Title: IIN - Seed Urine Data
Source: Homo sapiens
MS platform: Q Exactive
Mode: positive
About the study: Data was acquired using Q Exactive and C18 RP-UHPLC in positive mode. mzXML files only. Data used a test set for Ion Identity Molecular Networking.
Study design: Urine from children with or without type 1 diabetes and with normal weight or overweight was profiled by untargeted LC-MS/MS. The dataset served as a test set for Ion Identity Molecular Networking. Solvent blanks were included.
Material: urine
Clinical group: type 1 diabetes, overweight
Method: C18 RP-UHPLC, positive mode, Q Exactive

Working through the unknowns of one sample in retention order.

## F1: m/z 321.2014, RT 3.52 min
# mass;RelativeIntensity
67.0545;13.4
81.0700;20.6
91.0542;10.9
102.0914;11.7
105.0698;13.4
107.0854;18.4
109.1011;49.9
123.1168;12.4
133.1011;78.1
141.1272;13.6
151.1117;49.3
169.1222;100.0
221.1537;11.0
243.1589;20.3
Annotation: Formula candidates: C14H29N2O6+ (score 0.58, explains 96%). If right, neutral C14H28N2O6, [M+H]+. Assuming C14H29N2O6+: fragments: 243.1589 C13H23O4+, 169.1222 C10H17O2+, 151.1117 C10H15O+, 141.1272 C9H17O+, 133.1011 C10H13+, 123.1168 C9H15+, 109.1011 C8H13+, 107.0854 C8H11+, 105.0698 C8H9+, 102.0914 C5H12NO+, 91.0542 C7H7+, 81.0700 C6H9+, 67.0545 C5H7+. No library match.

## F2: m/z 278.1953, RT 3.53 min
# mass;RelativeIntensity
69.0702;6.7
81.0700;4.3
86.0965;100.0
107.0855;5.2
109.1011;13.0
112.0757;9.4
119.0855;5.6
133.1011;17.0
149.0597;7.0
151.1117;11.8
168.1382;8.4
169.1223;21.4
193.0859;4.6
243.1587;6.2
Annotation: Formula candidates: C13H28NO5+ (score 0.62, explains 93%). Assuming C13H28NO5+: peaks explained: 243.1587 C13H23O4+, 169.1223 C10H17O2+, 168.1382 C10H18NO+, 151.1117 C10H15O+, 149.0597 C9H9O2+, 133.1011 C10H13+, 119.0855 C9H11+, 109.1011 C8H13+, 107.0855 C8H11+, 81.0700 C6H9+, 69.0702 C5H9+. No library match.

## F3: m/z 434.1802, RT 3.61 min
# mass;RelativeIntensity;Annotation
81.0699;11.5;C6H9+
93.0699;5.9;C7H9+
95.0854;7.4;C7H11+
105.0697;6.7;C8H9+
107.0489;5.9;C7H7O+
107.0854;7.8;C8H11+
109.1010;6.2;C8H13+
119.0855;9.4;C9H11+
133.1010;18.8;C10H13+
135.1167;15.6;C10H15+
173.0596;93.5;C11H9O2+
258.1483;100.0;C16H20NO2+
259.1470;10.7;C20H19+
434.1801;26.5;C22H28NO8+ (precursor)
Annotation: Ion C22H28NO8+, likely [M+H]+ of C22H27NO8; structure open. Estimated probability 0.84.
Chance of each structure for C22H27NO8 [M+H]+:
O=C(O)C1OC(Oc2ccc(C=CC=CC(=O)N3CCCCC3)cc2)C(O)C(O)C1O (in silico) (0.18)
other (0.82)

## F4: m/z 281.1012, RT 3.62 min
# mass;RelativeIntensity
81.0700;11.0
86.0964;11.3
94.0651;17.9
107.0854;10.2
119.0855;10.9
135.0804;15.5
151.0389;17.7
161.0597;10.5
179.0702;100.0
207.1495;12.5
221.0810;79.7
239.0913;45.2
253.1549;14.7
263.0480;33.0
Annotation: Precursor loses C2H2O to 239.0913, C2H4O2 to 221.0810. By mass alone: 135.0804 C9H11O+, 119.0855 C9H11+, 107.0854 C8H11+, 94.0651 C6H8N+, 86.0964 C5H12N+, 81.0700 C6H9+. No formula scored well. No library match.

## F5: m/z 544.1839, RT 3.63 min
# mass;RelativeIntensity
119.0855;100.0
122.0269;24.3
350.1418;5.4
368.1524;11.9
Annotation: Precursor loses C6H8O6 to 368.1524. Formula candidates: C24H34NO11S+ (score 0.63, explains 90%). Assuming C24H34NO11S+: peaks explained: 368.1524 C18H26NO5S+, 350.1418 C18H24NO4S+, 119.0855 C9H11+. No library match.

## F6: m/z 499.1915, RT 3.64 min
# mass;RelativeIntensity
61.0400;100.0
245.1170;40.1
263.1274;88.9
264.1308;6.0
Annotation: Formula candidates: C22H31N2O11+ (score 0.55, explains 85%). Assuming C22H31N2O11+: peaks explained: 263.1274 C15H19O4+, 245.1170 C15H17O3+. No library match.

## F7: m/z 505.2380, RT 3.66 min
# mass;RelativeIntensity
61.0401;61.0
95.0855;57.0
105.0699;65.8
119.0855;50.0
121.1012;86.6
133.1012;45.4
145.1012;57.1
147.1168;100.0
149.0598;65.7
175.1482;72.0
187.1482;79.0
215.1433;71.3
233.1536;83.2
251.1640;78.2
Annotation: Formula candidates: C22H37N2O11+ (score 0.66, explains 100%); C34H33O4+ (score 0.16, explains 95%). Assuming C22H37N2O11+: fragments: 251.1640 C15H23O3+, 233.1536 C15H21O2+, 215.1433 C15H19O+, 187.1482 C14H19+, 175.1482 C13H19+, 149.0598 C9H9O2+, 147.1168 C11H15+, 145.1012 C11H13+, 133.1012 C10H13+, 121.1012 C9H13+, 119.0855 C9H11+, 105.0699 C8H9+, 95.0855 C7H11+. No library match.

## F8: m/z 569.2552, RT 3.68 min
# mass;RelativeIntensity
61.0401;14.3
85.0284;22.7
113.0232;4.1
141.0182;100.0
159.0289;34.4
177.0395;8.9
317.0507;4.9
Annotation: By mass alone: 159.0289 C6H7O5+, 141.0182 C6H5O4+, 85.0284 C4H5O2+. No formula scored well. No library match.

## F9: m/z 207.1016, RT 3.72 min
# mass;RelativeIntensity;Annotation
61.0400;17.9;
69.0702;20.7;C5H9+
84.9597;20.2;
105.0696;18.9;C8H9+
125.0961;42.7;C8H13O+ loss of C4H2O2
147.0804;44.7;C10H11O+ loss of C2H4O2
147.1169;19.1;
149.0711;17.4;
151.0390;100.0;C8H7O3+ loss of C4H8
161.0963;39.8;C11H13O+ loss of CH2O2
165.0545;24.0;C9H9O3+ loss of C3H6
189.0912;33.2;C12H13O2+ loss of H2O
189.1271;25.7;
207.1002;24.0;C12H15O3+ (precursor)
Annotation: Composition C12H15O3+; not identified further. A better scan would help confirm this. Estimated probability 0.96.

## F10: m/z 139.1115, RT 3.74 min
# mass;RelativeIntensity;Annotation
55.0547;22.6;C4H7+ loss of C5H8O
56.9653;39.5;
67.0546;16.0;C5H7+ loss of C4H8O
69.0701;13.5;C5H9+ loss of C4H6O
79.0544;31.5;C6H7+ loss of C3H8O
83.0492;100.0;C5H7O+ loss of C4H8
93.0699;40.0;C7H9+ loss of C2H6O
95.0855;12.2;C7H11+ loss of C2H4O
97.0648;17.8;C6H9O+ loss of C3H6
98.0237;13.0;
121.0395;29.9;
122.0600;15.9;
135.0076;12.2;
139.1117;48.2;C9H15O+ (precursor)
Annotation: Ion C9H15O+, likely [M+H]+ of C9H14O; structure open. Estimated probability 0.80.
Chance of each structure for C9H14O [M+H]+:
2,4-Nonadienal, CCCCC=CC=CC=O (0.42)
2-pentylfuran, CCCCCc1ccco1 (0.09)
other (0.49)

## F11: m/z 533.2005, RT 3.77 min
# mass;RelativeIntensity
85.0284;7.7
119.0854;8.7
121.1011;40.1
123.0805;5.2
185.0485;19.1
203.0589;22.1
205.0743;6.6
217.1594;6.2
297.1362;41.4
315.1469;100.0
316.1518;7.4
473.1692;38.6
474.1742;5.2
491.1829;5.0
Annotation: By mass alone: 123.0805 C8H11O+, 121.1011 C9H13+, 119.0854 C9H11+, 85.0284 C4H5O2+. No formula scored well. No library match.

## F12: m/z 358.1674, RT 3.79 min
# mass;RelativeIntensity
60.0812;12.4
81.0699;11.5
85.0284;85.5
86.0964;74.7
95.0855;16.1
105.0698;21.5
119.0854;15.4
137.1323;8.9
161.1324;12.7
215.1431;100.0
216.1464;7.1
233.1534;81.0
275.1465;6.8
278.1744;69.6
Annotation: Formula candidates: C17H28NO5S+ (score 0.80, explains 95%). Assuming C17H28NO5S+: peaks explained: 278.1744 C16H24NO3+, 233.1534 C15H21O2+, 215.1431 C15H19O+, 161.1324 C12H17+, 137.1323 C10H17+, 119.0854 C9H11+, 105.0698 C8H9+, 95.0855 C7H11+, 86.0964 C5H12N+, 85.0284 C4H5O2+, 81.0699 C6H9+, 60.0812 C3H10N+. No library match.

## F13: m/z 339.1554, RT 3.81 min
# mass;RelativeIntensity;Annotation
61.0400;100.0;
105.0698;6.9;C8H9+
109.1015;4.4;C8H13+
113.0596;13.1;C6H9O2+
121.1012;4.4;C9H13+
131.0491;4.1;C9H7O+
135.0804;10.8;C9H11O+
149.0597;44.8;C9H9O2+
161.0966;5.0;C11H13O+
261.1118;13.5;C15H17O4+ loss of CH6N2O2
279.1221;69.9;C15H19O5+ loss of CH4N2O
280.1249;6.6;
Annotation: Best ion formula, uncertain: C16H23N2O6+. The call may need more than this one scan. Estimated probability 0.58.

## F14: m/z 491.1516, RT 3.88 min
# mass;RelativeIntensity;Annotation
85.0285;26.1;C4H5O2+
107.0490;5.6;C7H7O+
119.0852;6.2;C9H11+
125.0960;6.5;C8H13O+
133.1013;11.1;C10H13+
149.0235;4.2;C8H5O3+
167.1043;47.3;C8H16NaO2+
189.0158;11.9;C8H6NaO4+
201.1641;4.5;C15H21+
219.1741;8.1;C15H23O+
314.2318;8.9;
315.1194;100.0;C16H20NaO5+
316.1234;6.5;
491.1539;4.4;C22H28NaO11+ (precursor)
Annotation: Best ion formula, uncertain: C22H28NaO11+. Estimated probability 0.51.

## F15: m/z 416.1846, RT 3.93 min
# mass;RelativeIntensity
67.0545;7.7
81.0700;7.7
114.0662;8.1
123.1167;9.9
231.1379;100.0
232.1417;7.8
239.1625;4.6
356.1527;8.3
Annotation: By mass alone: 123.1167 C9H15+, 114.0662 C4H8N3O+, 81.0700 C6H9+, 67.0545 C5H7+. Formula candidates: C18H30N3O6S+ (score 0.38, explains 97%). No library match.

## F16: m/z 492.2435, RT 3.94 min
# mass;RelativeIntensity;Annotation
75.0265;32.8;
81.0699;38.6;C6H9+
91.0541;80.2;C7H7+
95.0854;38.5;C7H11+
119.0855;30.0;C9H11+
123.1167;46.5;C9H15+
133.1009;54.8;C10H13+
145.1012;39.7;C11H13+
147.1167;44.4;C11H15+
189.0158;63.1;
201.1636;49.1;C15H21+
263.1637;100.0;C16H23O3+
315.1191;48.8;
317.1825;30.7;
Annotation: Best ion formula, uncertain: C22H38NO11+. Another ion of the same compound would help confirm this. Estimated probability 0.56.

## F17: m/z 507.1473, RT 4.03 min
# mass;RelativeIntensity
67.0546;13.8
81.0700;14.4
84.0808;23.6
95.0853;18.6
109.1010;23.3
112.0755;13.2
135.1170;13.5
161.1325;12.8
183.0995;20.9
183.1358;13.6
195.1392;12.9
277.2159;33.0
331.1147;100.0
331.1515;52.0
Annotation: Precursor loses C6H8O6 to 331.1147. By mass alone: 161.1325 C12H17+, 135.1170 C10H15+, 112.0755 C6H10NO+, 109.1010 C8H13+, 95.0853 C7H11+, 84.0808 C5H10N+, 81.0700 C6H9+, 67.0546 C5H7+. Commonly read as 84.0808 (lysine or pipecolate immonium), though other structures fit. No formula scored well. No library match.

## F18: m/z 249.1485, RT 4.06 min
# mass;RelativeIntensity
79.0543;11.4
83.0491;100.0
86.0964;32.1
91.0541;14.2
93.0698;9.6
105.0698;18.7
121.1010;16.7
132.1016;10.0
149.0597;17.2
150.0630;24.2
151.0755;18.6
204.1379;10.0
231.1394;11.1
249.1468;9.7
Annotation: By mass alone: 151.0755 C9H11O2+, 121.1010 C9H13+, 105.0698 C8H9+, 93.0698 C7H9+, 91.0541 C7H7+, 86.0964 C5H12N+, 83.0491 C5H7O+, 79.0543 C6H7+. Commonly read as 86.0964 (leucine or isoleucine immonium), though other structures fit. No formula scored well. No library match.

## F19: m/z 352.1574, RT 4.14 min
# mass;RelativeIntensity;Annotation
95.0854;11.2;C7H11+
105.0696;18.9;C8H9+
119.0855;100.0;C9H11+
135.0804;16.0;C9H11O+
145.1008;33.1;C11H13+
157.1015;14.0;C12H13+
185.1322;12.3;C14H17+
189.0542;24.2;C11H9O3+
243.1197;12.4;C16H19S+
272.1273;25.2;C16H18NO3+ loss of C2H8OS
289.1233;18.8;
289.1761;15.6;
306.1516;34.5;C17H24NO2S+ loss of CH2O2
352.1578;32.8;C18H26NO4S+ (precursor)
Annotation: Best ion formula, uncertain: C18H26NO4S+. Estimated probability 0.78.

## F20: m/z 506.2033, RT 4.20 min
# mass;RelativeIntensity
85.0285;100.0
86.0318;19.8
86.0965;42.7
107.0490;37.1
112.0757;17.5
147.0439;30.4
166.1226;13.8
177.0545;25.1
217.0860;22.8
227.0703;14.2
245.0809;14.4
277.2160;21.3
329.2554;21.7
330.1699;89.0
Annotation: By mass alone: 166.1226 C10H16NO+, 112.0757 C6H10NO+, 107.0490 C7H7O+, 86.0965 C5H12N+, 85.0285 C4H5O2+. Commonly read as 86.0965 (leucine or isoleucine immonium), though other structures fit. No formula scored well. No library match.

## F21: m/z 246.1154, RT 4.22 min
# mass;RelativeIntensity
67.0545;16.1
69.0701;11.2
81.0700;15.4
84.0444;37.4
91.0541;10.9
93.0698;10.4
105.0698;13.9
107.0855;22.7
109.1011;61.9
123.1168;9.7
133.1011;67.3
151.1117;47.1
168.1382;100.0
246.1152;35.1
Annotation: Formula candidates: C11H20NO3S+ (score 0.83, explains 97%). If right, neutral C11H19NO3S, [M+H]+. Assuming C11H20NO3S+: fragment formulas: 168.1382 C10H18NO+, 151.1117 C10H15O+, 133.1011 C10H13+, 123.1168 C9H15+, 109.1011 C8H13+, 107.0855 C8H11+, 105.0698 C8H9+, 93.0698 C7H9+, 91.0541 C7H7+, 84.0444 C4H6NO+, 81.0700 C6H9+, 69.0701 C5H9+, 67.0545 C5H7+. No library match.

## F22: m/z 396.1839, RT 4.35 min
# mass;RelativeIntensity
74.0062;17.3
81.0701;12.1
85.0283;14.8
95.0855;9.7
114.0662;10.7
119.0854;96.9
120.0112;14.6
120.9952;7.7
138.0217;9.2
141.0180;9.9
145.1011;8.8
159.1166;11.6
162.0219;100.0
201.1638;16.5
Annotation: Formula candidates: C20H30NO5S+ (score 0.80, explains 96%). If right, neutral C20H29NO5S, [M+H]+. Assuming C20H30NO5S+: main product ions: 201.1638 C15H21+, 162.0219 C5H8NO3S+, 159.1166 C12H15+, 145.1011 C11H13+, 141.0180 C6H5O4+, 138.0217 C3H8NO3S+, 120.9952 C3H5O3S+, 120.0112 C3H6NO2S+, 119.0854 C9H11+, 95.0855 C7H11+, 85.0283 C4H5O2+, 81.0701 C6H9+, 74.0062 C2H4NS+. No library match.

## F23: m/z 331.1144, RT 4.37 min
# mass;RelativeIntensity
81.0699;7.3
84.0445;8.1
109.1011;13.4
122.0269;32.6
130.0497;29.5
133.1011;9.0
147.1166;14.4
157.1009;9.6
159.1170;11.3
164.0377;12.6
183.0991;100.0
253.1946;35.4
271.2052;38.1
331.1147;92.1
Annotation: Tentatively Mono-(2-ethyl-5-carboxypentyl) phthalate, CCC(CCCC(=O)O)COC(=O)c1ccccc1C(=O)O or a related isomer (C16H20O6, [M+Na]+).

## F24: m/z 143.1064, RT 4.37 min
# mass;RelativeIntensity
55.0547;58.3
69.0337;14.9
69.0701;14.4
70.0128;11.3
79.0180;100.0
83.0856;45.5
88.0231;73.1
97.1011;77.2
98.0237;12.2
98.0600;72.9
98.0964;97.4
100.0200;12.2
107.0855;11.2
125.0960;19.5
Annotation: Ion C8H15O2+, likely [M+H]+ of C8H14O2; structure open. Some main peaks are unassigned, so the spectrum may be mixed.

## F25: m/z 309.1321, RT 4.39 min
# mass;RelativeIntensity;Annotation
55.0547;17.9;C4H7+
69.0336;7.4;C4H5O+
81.0700;10.6;C6H9+
83.0856;27.3;C6H11+
85.0282;13.0;C4H5O2+
95.0854;6.8;C7H11+
97.1011;79.8;C7H13+
107.0855;14.2;C8H11+
121.1011;6.3;C9H13+
125.0959;100.0;C8H13O+
143.1066;68.6;C8H15O2+
149.0232;96.2;C8H5O3+
150.0266;6.3;
197.1284;7.1;
Annotation: [M+H]+ of C16H20O6; probably Mono-(2-ethyl-5-carboxypentyl) phthalate, CCC(CCCC(=O)O)COC(=O)c1ccccc1C(=O)O or a near isomer. Estimated probability 0.79.
Chance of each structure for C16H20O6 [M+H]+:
Mono-(2-ethyl-5-carboxypentyl) phthalate, CCC(CCCC(=O)O)COC(=O)c1ccccc1C(=O)O (0.48)
mono[2-(carboxymethyl)hexyl] phthalate, CCCCC(COC(=O)c1ccccc1C(=O)O)CC(=O)O (0.18)
mono(7-carboxyheptyl) phthalate, O=C(O)CCCCCCCOC(=O)c1ccccc1C(=O)O (0.04)
Mono(2-ethyl-5-carboxypentyl) terephthalate, CCC(CCCC(=O)O)COC(=O)c1ccc(C(=O)O)cc1 (0.03)
other (0.27)

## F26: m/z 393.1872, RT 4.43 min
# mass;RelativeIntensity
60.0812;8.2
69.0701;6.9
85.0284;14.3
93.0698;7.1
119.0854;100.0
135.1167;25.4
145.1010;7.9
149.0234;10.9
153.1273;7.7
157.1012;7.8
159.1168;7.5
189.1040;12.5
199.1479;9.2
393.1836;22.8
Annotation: By mass alone: 159.1168 C12H15+, 157.1012 C12H13+, 153.1273 C10H17O+, 145.1010 C11H13+, 135.1167 C10H15+, 119.0854 C9H11+, 93.0698 C7H9+, 85.0284 C4H5O2+, 69.0701 C5H9+, 60.0812 C3H10N+. Formula candidates: C16H29N2O9+ (score 0.10, explains 87%). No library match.

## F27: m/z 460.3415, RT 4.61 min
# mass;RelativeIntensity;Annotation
67.0544;2.6;C5H7+
81.0700;10.7;C6H9+
93.0697;8.0;C7H9+
95.0854;7.5;C7H11+
107.0854;3.4;C8H11+
109.1014;3.1;C8H13+
119.0853;7.9;C9H11+
133.1010;2.9;C10H13+
135.1168;7.3;C10H15+
203.1790;2.7;C15H23+
248.1731;2.9;
249.1116;3.7;C14H17O4+
249.1843;2.6;C16H25O2+
460.3413;100.0;C28H46NO4+ (precursor)
Annotation: Best ion formula, uncertain: C28H46NO4+. Estimated probability 0.78.

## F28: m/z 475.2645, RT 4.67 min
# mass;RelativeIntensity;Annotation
61.0400;35.5;
81.0699;57.7;C6H9+
93.0698;27.2;C7H9+
95.0855;52.3;C7H11+
107.0854;51.4;C8H11+
109.1012;40.7;C8H13+
119.0855;41.5;C9H11+
123.1166;54.8;C9H15+
133.1009;33.3;C10H13+
135.1166;100.0;C10H15+
147.1164;33.9;C11H15+
161.1323;25.7;C12H17+
203.1793;75.9;C15H23+
221.1897;25.5;C15H25O+
Annotation: Best ion formula, uncertain: C22H39N2O9+. Another ion of the same compound would help confirm this. Estimated probability 0.88.

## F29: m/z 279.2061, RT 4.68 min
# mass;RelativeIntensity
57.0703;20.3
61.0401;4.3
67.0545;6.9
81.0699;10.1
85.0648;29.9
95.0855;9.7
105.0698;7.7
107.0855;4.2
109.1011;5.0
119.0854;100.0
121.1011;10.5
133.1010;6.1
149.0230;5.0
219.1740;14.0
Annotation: By mass alone: 133.1010 C10H13+, 121.1011 C9H13+, 119.0854 C9H11+, 109.1011 C8H13+, 105.0698 C8H9+, 95.0855 C7H11+, 85.0648 C5H9O+, 81.0699 C6H9+, 67.0545 C5H7+, 57.0703 C4H9+. No formula scored well. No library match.
